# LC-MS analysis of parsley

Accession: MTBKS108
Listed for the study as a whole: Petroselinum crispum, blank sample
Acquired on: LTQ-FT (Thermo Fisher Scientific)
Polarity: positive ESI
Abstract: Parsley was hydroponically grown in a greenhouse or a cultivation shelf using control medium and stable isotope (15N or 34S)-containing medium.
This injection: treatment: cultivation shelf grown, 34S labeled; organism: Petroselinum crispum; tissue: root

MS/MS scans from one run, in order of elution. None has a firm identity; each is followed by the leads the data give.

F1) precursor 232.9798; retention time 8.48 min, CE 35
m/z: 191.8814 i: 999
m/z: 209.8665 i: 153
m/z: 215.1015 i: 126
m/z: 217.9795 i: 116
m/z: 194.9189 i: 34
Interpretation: Likely inorganic or metal-containing ion. This scan alone may not settle the call. Estimated probability 0.78.

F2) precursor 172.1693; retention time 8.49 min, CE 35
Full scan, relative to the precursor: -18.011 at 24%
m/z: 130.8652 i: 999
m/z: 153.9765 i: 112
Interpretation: Best ion formula, uncertain: C10H22NO+. Some main peaks are unassigned, so the spectrum may be mixed.

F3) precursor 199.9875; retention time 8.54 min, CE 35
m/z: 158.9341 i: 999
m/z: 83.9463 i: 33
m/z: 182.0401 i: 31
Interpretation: Likely inorganic or metal-containing ion. Estimated probability 0.65. The spectrum may be mixed.

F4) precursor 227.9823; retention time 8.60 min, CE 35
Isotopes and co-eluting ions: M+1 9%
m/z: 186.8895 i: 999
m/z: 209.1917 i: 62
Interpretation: Likely inorganic or metal-containing ion. Estimated probability 0.65.

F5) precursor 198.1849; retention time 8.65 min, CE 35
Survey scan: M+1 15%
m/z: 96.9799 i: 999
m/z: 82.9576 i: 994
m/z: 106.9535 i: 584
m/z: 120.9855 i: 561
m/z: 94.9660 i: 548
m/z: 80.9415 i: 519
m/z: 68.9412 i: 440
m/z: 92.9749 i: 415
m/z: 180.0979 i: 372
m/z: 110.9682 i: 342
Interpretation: Best ion formula, uncertain: C12H24NO+. Some main peaks are unassigned, so the spectrum may be mixed.

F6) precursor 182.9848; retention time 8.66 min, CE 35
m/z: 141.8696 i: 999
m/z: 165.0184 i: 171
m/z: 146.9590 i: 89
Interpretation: Likely inorganic or metal-containing ion. This scan alone may not settle the call. Estimated probability 0.78. The spectrum may be mixed.

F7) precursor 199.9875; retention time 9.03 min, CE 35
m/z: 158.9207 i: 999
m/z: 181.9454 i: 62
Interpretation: Likely inorganic or metal-containing ion. This scan alone may not settle the call. Estimated probability 0.78. The spectrum may be mixed.

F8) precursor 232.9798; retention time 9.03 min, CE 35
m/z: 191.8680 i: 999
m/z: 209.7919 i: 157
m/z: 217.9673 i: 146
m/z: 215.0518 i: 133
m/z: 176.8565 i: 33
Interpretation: Likely inorganic or metal-containing ion. Estimated probability 0.80.
